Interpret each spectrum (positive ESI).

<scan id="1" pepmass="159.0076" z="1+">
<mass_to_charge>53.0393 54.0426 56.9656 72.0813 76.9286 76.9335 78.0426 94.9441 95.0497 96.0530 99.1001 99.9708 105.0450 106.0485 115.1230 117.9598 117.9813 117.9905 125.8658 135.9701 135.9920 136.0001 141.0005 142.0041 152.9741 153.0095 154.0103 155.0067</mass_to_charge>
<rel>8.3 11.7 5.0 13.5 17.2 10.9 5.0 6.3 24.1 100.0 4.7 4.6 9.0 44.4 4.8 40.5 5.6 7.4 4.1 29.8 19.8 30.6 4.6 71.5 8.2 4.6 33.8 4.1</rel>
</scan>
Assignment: No formula scored well. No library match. The spectrum may be mixed. Eluted at 14.1 min. CE 35.

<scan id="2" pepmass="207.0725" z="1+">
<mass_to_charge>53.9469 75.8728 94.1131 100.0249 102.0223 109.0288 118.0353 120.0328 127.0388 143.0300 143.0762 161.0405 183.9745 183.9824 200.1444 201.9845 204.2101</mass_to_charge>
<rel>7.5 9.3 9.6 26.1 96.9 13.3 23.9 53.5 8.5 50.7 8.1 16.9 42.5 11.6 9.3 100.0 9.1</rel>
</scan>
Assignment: Small ions: 127.0388 C6H7O3+, 109.0288 C6H5O2+. No formula scored well. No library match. Eluted at 14.4 min. CE 35.

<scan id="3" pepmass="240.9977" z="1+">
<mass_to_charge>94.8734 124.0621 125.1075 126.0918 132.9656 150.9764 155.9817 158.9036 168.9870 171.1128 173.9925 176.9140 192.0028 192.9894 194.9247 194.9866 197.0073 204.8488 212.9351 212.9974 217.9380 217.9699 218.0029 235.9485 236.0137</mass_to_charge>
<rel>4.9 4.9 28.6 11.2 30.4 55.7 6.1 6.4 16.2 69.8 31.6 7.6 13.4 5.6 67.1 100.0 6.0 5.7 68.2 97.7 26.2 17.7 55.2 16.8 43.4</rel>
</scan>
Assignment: No formula scored well. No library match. The spectrum may be mixed. Eluted at 15.1 min. CE 35.

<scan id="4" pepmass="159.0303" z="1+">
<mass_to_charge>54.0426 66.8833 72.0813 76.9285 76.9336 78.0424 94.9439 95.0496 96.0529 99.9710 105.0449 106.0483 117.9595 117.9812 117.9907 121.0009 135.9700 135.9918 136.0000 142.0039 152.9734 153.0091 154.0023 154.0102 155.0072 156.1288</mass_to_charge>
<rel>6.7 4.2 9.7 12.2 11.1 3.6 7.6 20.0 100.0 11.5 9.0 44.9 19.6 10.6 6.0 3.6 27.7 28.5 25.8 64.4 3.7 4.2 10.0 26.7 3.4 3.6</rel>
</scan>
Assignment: Composition C6H8NO2S+; not identified further. What was isolated is the M+1 isotope of that ion. The spectrum may be mixed. Eluted at 15.7 min. CE 35.

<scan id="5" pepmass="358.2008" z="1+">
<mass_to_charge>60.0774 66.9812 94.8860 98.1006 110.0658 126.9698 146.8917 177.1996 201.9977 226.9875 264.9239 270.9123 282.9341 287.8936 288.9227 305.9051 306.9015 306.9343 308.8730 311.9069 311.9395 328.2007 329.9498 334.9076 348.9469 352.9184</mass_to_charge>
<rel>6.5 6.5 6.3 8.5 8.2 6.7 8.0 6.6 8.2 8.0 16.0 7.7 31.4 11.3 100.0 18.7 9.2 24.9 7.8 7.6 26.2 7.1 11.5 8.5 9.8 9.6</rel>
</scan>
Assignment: Tentative composition C21H28NO4+. Some main peaks are unassigned, so the spectrum may be mixed. Eluted at 16.3 min. CE 35.

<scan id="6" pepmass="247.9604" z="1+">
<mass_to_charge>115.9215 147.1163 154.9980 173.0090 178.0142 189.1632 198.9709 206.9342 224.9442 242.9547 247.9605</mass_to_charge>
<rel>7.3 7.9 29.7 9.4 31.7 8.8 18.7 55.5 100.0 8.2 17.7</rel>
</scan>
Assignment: Reads as inorganic or metal-containing ion. A better scan would help confirm this. Eluted at 17.0 min. CE 35.

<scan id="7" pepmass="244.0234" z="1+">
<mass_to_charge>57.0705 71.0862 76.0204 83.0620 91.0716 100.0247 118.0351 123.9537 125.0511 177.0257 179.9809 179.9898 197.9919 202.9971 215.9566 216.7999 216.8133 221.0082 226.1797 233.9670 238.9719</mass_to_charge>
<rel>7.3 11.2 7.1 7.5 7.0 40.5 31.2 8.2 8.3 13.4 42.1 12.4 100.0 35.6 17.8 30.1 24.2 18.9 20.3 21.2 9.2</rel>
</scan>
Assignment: No formula scored well. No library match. Eluted at 17.4 min. CE 35.

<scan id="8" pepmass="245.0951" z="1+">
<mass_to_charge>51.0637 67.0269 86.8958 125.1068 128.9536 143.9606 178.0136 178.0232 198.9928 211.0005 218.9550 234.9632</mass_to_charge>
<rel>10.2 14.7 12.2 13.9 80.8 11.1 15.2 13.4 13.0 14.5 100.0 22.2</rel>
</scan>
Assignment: Composition C10H17N2O3S+; not identified further. Another ion of the same compound would help confirm this. Some main peaks are unassigned, so the spectrum may be mixed. Eluted at 18.8 min. CE 35.

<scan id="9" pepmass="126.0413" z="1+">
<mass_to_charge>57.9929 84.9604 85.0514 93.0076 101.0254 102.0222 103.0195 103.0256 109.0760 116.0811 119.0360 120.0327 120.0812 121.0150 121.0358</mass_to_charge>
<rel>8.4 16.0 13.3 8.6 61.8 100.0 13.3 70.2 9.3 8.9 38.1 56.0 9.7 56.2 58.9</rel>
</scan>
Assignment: No formula scored well. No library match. Eluted at 19.6 min. CE 35.

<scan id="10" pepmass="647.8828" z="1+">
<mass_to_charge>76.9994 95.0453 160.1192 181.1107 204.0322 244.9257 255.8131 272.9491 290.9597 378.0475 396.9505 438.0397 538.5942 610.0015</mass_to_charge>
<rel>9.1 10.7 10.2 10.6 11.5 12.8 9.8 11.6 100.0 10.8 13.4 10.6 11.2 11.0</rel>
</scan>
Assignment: Reads as inorganic or metal-containing ion. A better scan would help confirm this. Eluted at 19.9 min. CE 35.

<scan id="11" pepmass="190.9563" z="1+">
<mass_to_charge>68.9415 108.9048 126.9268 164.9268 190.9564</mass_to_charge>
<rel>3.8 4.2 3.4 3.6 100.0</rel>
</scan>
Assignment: Reads as inorganic or metal-containing ion. Eluted at 20.3 min. CE 35.

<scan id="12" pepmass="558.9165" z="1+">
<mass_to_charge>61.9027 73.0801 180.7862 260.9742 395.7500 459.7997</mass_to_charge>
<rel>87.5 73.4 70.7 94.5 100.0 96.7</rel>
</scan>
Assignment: Reads as inorganic or metal-containing ion. Eluted at 20.7 min. CE 35.

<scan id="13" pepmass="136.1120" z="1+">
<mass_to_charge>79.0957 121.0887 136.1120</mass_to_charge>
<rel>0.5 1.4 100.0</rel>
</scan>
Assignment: Composition C9H14N+; not identified further. A better scan would help confirm this. Eluted at 21.6 min. CE 35.
Peaks:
121.0887 C8H11N+•
136.1120 C9H14N+ precursor

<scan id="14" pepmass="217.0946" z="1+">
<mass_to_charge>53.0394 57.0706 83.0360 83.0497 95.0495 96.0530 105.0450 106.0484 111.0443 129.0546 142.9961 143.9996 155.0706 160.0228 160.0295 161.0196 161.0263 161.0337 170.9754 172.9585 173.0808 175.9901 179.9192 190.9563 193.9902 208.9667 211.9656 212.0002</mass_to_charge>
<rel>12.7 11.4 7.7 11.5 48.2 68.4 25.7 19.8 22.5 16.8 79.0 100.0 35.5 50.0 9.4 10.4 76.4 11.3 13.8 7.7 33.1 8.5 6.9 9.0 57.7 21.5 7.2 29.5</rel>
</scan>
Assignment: Small ions: 155.0706 C8H11O3+, 111.0443 C6H7O2+, 105.0450 C6H5N2+, 95.0495 C6H7O+, 83.0497 C5H7O+. No formula scored well. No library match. The spectrum may be mixed. Eluted at 22.1 min. CE 35.

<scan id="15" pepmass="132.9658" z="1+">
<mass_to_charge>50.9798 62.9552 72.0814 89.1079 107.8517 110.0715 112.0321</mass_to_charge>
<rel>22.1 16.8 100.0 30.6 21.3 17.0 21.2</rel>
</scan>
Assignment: No formula scored well. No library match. Eluted at 23.1 min. CE 35.

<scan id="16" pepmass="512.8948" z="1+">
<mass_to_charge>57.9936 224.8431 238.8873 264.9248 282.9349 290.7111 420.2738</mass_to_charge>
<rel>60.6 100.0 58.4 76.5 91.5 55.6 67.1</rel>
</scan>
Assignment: Reads as inorganic or metal-containing ion. Eluted at 23.4 min. CE 35.

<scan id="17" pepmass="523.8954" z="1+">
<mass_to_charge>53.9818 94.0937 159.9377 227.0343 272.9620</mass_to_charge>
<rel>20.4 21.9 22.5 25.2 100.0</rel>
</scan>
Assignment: Reads as inorganic or metal-containing ion. Eluted at 24.1 min. CE 35.

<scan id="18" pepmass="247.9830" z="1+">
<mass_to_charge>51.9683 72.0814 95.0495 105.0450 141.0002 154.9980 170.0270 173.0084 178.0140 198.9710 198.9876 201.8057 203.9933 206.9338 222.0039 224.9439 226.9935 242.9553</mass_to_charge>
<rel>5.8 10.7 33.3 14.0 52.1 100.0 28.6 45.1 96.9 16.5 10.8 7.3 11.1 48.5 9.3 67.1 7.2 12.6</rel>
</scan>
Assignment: Small ions: 173.0084 C6H5O6+. No formula scored well. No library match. The spectrum may be mixed. Eluted at 24.2 min. CE 35.

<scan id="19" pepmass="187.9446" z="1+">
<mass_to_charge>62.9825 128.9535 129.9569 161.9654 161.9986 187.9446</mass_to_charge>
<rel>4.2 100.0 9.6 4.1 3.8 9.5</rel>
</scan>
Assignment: Reads as inorganic or metal-containing ion. Eluted at 24.3 min. CE 35.

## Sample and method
Acquired on: Q Exactive
Study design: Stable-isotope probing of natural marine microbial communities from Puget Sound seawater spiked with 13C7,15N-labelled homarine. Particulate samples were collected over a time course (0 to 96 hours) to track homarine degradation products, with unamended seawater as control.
Run type: pooled QC
Method: HILIC positive mode DDA
Run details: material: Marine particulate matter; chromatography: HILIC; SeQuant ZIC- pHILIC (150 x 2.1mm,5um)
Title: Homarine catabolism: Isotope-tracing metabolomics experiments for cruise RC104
